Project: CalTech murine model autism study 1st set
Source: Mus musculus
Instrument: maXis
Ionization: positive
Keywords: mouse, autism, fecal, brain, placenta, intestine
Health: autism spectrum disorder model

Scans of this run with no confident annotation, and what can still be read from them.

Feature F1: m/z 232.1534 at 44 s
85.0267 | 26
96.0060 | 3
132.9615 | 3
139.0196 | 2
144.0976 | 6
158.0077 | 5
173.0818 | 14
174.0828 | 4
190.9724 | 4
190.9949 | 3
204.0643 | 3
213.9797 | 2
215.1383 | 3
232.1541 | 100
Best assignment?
Ion formula C11H22NO4+; adduct and structure open.

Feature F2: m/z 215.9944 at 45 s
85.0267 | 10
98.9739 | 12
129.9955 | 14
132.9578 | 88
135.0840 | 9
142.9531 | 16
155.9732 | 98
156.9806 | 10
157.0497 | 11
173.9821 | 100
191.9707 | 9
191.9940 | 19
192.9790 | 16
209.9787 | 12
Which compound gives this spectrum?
Likely inorganic or metal-containing ion. (p = 0.80)

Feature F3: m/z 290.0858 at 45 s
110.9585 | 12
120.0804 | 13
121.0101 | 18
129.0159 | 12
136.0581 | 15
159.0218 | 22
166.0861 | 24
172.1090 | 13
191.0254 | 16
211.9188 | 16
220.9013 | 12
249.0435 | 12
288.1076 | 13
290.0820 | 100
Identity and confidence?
Ion formula C10H13N5NaO4+; adduct and structure open. Another ion of the same compound would help confirm this.

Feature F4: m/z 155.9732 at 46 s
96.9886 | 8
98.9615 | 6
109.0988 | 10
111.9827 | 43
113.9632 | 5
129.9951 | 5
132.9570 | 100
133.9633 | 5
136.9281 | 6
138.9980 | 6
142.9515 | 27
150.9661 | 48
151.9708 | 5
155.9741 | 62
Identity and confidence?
Likely inorganic or metal-containing ion. (p = 0.80)

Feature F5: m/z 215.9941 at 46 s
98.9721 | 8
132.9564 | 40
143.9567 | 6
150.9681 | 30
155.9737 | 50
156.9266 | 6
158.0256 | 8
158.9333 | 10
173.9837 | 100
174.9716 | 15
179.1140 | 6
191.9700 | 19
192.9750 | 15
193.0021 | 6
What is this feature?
Likely inorganic or metal-containing ion. (p = 0.80)

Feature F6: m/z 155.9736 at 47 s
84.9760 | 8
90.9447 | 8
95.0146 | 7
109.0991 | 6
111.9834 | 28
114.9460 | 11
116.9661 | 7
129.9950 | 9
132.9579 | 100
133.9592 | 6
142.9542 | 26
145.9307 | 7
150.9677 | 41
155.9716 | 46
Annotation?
Likely inorganic or metal-containing ion. (p = 0.80)

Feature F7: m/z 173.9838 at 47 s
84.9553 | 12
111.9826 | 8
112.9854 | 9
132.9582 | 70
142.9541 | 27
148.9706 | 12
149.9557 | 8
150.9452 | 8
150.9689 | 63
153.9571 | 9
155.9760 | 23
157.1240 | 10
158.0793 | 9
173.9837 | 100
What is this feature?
Likely inorganic or metal-containing ion. (p = 0.80)

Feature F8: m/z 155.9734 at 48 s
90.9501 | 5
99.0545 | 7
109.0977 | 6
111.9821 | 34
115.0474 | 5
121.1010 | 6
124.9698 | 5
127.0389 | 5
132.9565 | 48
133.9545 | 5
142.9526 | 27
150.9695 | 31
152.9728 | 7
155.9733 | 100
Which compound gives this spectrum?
Likely inorganic or metal-containing ion. (p = 0.80)

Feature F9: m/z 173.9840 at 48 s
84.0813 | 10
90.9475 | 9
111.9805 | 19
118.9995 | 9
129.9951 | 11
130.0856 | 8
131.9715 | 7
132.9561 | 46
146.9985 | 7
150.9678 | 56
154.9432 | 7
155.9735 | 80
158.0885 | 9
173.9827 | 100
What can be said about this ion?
Likely inorganic or metal-containing ion. (p = 0.80)

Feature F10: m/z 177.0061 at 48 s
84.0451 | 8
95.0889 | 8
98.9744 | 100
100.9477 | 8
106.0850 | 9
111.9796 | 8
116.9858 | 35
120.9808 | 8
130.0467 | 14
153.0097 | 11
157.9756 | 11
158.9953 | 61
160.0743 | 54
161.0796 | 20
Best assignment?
Losses from the precursor: H2O to 158.9953, C2H4O2 to 116.9858. No confident formula. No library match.

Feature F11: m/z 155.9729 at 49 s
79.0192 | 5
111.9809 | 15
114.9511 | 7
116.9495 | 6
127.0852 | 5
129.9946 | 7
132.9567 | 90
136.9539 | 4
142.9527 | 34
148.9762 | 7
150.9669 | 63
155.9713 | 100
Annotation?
Likely inorganic or metal-containing ion. (p = 0.80)

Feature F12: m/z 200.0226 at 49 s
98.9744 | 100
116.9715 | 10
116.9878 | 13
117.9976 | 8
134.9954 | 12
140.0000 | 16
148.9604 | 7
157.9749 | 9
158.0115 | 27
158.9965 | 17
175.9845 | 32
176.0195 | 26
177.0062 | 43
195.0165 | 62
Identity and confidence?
Probably not a sample metabolite as such: calcium adduct ion, CaC6H10NO4+. (p = 0.97)

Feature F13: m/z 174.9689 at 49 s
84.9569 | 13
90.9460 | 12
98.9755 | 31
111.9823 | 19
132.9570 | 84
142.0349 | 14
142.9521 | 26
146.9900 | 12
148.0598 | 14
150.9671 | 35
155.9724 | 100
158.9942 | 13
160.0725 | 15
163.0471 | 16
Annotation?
Losses from the precursor: C2H2O to 132.9570. No confident formula. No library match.

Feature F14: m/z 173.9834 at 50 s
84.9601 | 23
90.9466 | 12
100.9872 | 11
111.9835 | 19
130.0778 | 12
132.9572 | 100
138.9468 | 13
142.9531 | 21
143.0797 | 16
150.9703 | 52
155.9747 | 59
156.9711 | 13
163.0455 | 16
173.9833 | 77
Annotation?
Likely inorganic or metal-containing ion. A better scan would help confirm this. (p = 0.78)

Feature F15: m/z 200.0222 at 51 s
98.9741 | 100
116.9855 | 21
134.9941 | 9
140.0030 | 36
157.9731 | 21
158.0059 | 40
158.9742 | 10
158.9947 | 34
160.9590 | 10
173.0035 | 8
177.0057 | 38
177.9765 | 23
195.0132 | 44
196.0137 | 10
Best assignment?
Probably not a sample metabolite as such: calcium adduct ion, CaC6H10NO4+. (p = 0.97)

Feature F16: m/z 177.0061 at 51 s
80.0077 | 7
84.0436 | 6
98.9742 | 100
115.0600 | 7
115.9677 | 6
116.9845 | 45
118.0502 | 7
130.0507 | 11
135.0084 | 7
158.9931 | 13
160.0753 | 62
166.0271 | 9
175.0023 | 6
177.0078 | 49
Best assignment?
Losses from the precursor: C2H4O2 to 116.9845. Fragments with one fitting formula: 84.0436 C4H6NO+. No confident formula. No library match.

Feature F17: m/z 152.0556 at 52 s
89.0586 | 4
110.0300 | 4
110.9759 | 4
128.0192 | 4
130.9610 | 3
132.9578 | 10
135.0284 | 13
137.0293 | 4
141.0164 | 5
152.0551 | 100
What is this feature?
Tentative composition C5H6N5O+. A better scan would help confirm this.

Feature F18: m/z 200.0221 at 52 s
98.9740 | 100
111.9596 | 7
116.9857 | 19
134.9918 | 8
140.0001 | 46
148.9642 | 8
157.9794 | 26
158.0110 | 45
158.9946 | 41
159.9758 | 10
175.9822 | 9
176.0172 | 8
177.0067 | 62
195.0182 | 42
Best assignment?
Probably not a sample metabolite as such: calcium adduct ion, CaC6H10NO4+. (p = 0.97)

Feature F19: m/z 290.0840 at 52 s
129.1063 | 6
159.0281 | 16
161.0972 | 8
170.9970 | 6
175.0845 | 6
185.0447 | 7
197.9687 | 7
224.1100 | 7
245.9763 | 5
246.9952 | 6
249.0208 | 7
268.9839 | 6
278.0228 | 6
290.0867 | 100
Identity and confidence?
No confident formula. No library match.

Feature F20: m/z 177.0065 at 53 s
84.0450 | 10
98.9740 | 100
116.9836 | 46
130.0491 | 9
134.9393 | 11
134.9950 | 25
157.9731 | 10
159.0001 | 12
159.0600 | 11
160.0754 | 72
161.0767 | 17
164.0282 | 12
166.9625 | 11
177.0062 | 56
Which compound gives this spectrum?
Losses from the precursor: C2H2O to 134.9950. Fragments with one fitting formula: 84.0450 C4H6NO+. No confident formula. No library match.

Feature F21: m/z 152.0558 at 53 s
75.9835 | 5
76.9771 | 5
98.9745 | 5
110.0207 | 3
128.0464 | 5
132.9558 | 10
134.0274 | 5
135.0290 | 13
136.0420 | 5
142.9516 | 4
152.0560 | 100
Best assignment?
Tentative composition C5H6N5O+.

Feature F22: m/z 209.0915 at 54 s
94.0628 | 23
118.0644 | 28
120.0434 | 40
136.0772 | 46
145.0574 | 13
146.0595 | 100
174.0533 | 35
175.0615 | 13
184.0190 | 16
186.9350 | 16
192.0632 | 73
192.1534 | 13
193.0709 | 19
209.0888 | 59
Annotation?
Losses from the precursor: NH3 to 192.0632, H2O + NH3 to 174.0533. Fragments with one fitting formula: 118.0644 C8H8N+. No confident formula. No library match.

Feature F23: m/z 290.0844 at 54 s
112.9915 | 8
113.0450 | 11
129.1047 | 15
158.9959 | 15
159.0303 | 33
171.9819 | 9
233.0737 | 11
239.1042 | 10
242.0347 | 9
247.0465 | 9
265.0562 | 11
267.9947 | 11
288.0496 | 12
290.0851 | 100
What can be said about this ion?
Tentative composition C10H13N5NaO4+. Another ion of the same compound would help confirm this.

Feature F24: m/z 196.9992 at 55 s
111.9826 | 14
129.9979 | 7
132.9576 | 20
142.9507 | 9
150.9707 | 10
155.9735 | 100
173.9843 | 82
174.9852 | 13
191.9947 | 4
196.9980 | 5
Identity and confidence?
Likely inorganic or metal-containing ion. (p = 0.80)

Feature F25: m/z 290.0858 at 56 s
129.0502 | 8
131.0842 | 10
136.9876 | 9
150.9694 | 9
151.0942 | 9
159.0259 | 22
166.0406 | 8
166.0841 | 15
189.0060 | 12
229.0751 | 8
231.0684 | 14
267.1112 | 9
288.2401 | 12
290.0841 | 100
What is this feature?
Ion formula C10H13N5NaO4+; adduct and structure open. Another ion of the same compound would help confirm this.

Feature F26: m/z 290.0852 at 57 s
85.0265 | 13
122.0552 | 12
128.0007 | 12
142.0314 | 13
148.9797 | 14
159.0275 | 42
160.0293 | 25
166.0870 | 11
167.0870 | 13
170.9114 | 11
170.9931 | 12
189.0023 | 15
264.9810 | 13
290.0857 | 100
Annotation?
Ion formula C10H13N5NaO4+; adduct and structure open. Another ion of the same compound would help confirm this.

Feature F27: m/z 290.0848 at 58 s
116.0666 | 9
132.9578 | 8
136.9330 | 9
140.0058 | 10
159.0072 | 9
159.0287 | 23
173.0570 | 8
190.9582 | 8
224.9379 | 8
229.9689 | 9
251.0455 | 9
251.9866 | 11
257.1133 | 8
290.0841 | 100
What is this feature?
Tentative composition C10H13N5NaO4+. Another ion of the same compound would help confirm this.

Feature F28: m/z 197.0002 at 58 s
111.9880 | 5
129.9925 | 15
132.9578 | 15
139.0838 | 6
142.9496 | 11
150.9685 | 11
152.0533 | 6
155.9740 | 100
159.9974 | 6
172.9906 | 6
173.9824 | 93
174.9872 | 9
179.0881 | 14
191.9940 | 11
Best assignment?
Likely inorganic or metal-containing ion. (p = 0.80)

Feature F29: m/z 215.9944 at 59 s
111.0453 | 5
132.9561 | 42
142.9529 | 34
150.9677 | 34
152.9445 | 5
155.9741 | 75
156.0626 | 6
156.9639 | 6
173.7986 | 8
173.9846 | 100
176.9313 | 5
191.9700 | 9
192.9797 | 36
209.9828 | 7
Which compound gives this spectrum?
Likely inorganic or metal-containing ion. (p = 0.80)
